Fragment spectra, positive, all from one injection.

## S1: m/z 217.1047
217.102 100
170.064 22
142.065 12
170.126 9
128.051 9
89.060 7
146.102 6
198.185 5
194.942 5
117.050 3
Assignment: Small ions: 89.060 C4H9O2+. Often a marker: 89.060 (polyethylene glycol unit); isomers are possible. Retention 2.7 min.

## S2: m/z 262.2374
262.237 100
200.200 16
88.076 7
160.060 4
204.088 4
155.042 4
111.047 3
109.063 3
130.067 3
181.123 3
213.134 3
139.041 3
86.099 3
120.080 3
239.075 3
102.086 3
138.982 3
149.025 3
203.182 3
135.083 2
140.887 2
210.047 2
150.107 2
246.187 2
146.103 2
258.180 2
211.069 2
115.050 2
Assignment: Tentative composition C14H32NO3+. Retention 2.7 min.

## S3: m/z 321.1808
168.103 100 C9H14NO2+
148.077 87 C9H10NO+
303.169 62 C17H23N2O3+
150.091 57 C9H12NO+
136.077 57 C8H10NO+
166.087 53
196.092 52
293.181 51
126.092 50 C7H12NO+
108.080 45 C7H10N+
194.080 42 C10H12NO3+
178.088 33
83.085 23 C6H11+
134.058 23
301.153 22
195.078 20
128.108 19
134.095 19
149.082 18
273.151 18
133.097 16 C5H13N2O2+
254.136 15
135.059 14
292.114 14
194.118 13 C11H16NO2+
176.075 13
275.176 13 C16H23N2O2+
291.170 12 C16H23N2O3+
Assignment: Ion C17H25N2O4+, likely [M+H]+ of C17H24N2O4; structure open. This scan alone may not settle the call. Retention 2.7 min.

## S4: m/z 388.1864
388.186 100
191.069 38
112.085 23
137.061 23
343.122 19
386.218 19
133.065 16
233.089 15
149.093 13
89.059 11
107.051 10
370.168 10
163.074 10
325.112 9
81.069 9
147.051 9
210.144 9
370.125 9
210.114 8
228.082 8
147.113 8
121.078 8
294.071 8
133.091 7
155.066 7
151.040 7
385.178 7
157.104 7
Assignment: Tentative composition C20H26N3O5+. Retention 2.8 min.

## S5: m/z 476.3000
476.299 100 C27H42NO6+ precursor
88.038 59 C3H6NO2+
371.257 27 C24H35O3+
430.291 11
120.079 10
474.329 10
474.274 9
145.102 8 C11H13+
353.246 8 C24H33O2+
147.116 8 C11H15+
133.099 7
424.249 7 C26H34NO4+
474.185 7
325.255 7
157.102 6 C12H13+
382.347 6
182.106 5
159.115 5
456.268 5
124.113 5
325.223 5
231.169 5
253.190 5
425.266 5
245.147 4
146.025 4
197.126 4
458.299 4
Assignment: Tentative composition C27H42NO6+. Retention 2.9 min.

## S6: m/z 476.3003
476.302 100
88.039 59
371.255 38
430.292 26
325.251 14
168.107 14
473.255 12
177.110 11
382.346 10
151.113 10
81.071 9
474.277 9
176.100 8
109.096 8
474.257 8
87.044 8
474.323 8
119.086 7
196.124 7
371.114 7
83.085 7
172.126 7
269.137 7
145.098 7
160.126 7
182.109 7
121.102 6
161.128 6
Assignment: Tentative composition C27H42NO6+. Retention 2.9 min.

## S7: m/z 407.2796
353.248 100 C24H33O2+
371.257 51 C24H35O3+
389.268 38 C24H37O4+
354.249 23
372.263 21
213.166 18
307.242 17 C23H31+
243.136 17
325.253 16 C23H33O+
390.266 16
335.237 16 C24H31O+
159.116 14 C12H15+
145.102 14 C11H13+
197.128 12
161.132 11 C12H17+
343.268 10
119.088 9
133.100 9
157.100 8
143.084 8
147.115 8
245.153 8 C16H21O2+
293.234 7
211.146 7
163.145 7
169.099 7
130.078 7
225.165 7
Assignment: Tentatively 3-alpha-7-beta-12-keto, CC(CCC(=O)O)C1CCC2C3C(O)CC4CC(O)CCC4(C)C3CC(=O)C12C (C24H38O5, [M+H]+). Retention 2.9 min.
Structure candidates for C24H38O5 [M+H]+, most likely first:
  3-alpha-7-beta-12-keto, CC(CCC(=O)O)C1CCC2C3C(O)CC4CC(O)CCC4(C)C3CC(=O)C12C (0.55)
  3alpha,12beta-Dihydroxy-11-oxo-5beta-cholan-24-oic Acid, CC(CCC(=O)O)C1CCC2C3CCC4CC(O)CCC4(C)C3C(=O)C(O)C12C (0.05)
  CC(CCC(=O)O)C1CC(=O)C2C3CCC4CC(O)CCC4(C)C3CC(O)C12C (0.04)
  other (0.36)

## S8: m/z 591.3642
388.284 100 C24H38NO3+
343.165 31 C19H23N2O4+
389.285 26
344.172 21 C16H26NO7+
532.272 21
345.179 20 C16H27NO7+•
490.314 16 C28H44NO6+
299.175 13 C18H23N2O2+
204.086 11 C8H14NO5+
370.271 9
84.044 9 C4H6NO+
501.330 9
147.118 9
255.209 8
589.322 7
588.353 7
161.135 7
158.081 7 C7H12NO3+
225.139 7 C15H17N2+
371.260 7 C24H35O3+
300.185 6
102.053 6
325.254 6
180.102 6 C10H14NO2+
186.078 5
210.114 5
472.306 5 C28H42NO5+
484.311 5
Assignment: Tentative composition C32H51N2O8+. Retention 2.9 min.

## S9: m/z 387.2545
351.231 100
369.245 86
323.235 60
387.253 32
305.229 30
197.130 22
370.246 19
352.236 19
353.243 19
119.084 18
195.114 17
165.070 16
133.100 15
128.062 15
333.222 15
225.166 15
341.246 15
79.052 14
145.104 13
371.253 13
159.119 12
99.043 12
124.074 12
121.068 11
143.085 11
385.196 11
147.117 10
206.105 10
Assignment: The ion is C24H35O4+. This scan alone may not settle the call. Retention 3.0 min.

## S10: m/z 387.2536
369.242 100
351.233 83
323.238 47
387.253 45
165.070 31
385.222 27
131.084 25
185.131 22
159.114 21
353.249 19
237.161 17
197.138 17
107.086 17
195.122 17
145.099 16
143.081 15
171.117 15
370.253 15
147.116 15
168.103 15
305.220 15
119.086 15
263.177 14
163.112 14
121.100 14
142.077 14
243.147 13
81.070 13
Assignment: The ion is C24H35O4+. Retention 3.0 min.

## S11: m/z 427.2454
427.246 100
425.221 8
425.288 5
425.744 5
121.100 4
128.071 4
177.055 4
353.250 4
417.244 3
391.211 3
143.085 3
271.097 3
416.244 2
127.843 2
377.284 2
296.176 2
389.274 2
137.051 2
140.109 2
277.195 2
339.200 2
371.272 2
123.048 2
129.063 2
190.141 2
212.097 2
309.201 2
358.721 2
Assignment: The ion is C24H36NaO5+. This ion alone may not settle the call. Retention 3.0 min.

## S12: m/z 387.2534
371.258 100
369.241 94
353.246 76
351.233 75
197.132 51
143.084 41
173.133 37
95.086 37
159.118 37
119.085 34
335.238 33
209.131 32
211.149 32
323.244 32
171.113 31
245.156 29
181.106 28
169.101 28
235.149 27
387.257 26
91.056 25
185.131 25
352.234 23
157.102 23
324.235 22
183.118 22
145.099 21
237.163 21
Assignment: The ion is C24H35O4+. Retention 3.0 min.

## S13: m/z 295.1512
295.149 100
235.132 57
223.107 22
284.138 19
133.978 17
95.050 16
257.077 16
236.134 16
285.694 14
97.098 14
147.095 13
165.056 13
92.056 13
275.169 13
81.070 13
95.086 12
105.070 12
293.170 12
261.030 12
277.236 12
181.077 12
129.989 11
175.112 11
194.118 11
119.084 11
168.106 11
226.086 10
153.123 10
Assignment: Small ions: 105.070 C8H9+, 95.086 C7H11+, 81.070 C6H9+. Retention 3.0 min.

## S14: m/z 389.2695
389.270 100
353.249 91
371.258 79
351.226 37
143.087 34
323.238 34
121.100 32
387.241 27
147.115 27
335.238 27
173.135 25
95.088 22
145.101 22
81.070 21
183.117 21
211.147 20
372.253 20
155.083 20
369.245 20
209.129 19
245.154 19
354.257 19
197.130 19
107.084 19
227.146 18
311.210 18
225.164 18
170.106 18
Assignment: The ion is C24H37O4+. Possibly formed in the source. Retention 3.0 min.

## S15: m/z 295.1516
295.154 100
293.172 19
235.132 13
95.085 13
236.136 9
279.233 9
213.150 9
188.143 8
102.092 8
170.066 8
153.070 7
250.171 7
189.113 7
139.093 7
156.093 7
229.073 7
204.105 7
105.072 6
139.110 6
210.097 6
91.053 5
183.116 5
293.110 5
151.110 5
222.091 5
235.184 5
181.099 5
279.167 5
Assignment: Small ions: 102.092 C5H12NO+, 95.085 C7H11+, 91.053 C7H7+. Often a marker: 91.053 (benzyl or tropylium); isomers are possible. Retention 3.0 min.

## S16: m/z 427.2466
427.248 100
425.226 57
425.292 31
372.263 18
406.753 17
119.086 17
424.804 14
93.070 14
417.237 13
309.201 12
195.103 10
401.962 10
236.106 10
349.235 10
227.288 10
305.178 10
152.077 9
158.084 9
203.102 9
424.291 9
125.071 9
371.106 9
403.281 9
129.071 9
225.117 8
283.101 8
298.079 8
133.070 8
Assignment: Small ions: 125.071 C6H9N2O+, 119.086 C9H11+, 93.070 C7H9+. Retention 3.0 min.

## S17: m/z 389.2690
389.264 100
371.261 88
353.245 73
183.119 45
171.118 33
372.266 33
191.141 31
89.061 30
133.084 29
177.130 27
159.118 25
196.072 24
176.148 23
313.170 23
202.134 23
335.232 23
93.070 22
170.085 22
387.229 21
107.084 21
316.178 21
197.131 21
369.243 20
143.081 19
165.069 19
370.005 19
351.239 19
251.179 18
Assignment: Small ions: 143.081 C6H11N2O2+, 93.070 C7H9+. Retention 3.0 min.

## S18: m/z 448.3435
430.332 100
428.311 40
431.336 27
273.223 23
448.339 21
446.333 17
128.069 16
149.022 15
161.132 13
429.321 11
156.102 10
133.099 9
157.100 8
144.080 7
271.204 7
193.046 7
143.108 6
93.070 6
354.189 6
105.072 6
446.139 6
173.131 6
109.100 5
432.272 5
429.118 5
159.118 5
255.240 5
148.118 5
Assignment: Tentative composition C27H46NO4+. Retention 3.1 min.

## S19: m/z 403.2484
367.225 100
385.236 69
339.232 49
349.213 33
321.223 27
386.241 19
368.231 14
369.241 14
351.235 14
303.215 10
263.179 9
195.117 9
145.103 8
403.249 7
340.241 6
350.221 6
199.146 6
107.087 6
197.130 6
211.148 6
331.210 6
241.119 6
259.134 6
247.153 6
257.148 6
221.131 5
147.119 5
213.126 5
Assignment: The ion is C24H35O5+. This scan alone may not settle the call. Retention 3.1 min.

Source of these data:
Source: Homo sapiens
Acquired on: maXis
Study design: Fecal swab extracts from American Gut participants were profiled by untargeted LC-MS/MS. The design compares people who eat more than 30 types of plants per week with those who eat fewer than 10.
Extract: 90% ethanol-water
Material: feces (swab extract)
Project: AMG Veg 500 09222016
